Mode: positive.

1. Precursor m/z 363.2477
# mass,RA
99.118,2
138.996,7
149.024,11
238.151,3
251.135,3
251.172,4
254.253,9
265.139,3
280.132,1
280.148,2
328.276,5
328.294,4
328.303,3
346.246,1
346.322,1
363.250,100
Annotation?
Best ion formula, uncertain: C20H36NaO4+. This ion alone may not settle the call. Elutes at 204 s.

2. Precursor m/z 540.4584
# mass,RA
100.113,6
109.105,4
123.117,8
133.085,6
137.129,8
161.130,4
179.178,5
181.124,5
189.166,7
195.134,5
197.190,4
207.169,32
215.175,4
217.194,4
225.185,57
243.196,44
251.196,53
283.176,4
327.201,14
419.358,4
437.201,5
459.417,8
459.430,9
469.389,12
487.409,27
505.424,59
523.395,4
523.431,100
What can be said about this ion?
Neutral losses: NH3 to 523.431, H2O + NH3 to 505.424. Small ions: 123.117 C9H15+, 100.113 C6H14N+. Elutes at 204 s.

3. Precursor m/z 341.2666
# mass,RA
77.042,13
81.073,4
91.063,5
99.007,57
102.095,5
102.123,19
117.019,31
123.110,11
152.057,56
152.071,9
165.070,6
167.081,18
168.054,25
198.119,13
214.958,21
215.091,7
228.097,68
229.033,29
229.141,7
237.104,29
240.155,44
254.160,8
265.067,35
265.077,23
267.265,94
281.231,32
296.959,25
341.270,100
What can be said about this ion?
Best ion formula, uncertain: C20H37O4+. Elutes at 207 s.

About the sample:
Species: Homo sapiens
Sample metadata: material: postmortem serum; method: positive mode; clinical group: Sudden Infant Death Syndrome
Study: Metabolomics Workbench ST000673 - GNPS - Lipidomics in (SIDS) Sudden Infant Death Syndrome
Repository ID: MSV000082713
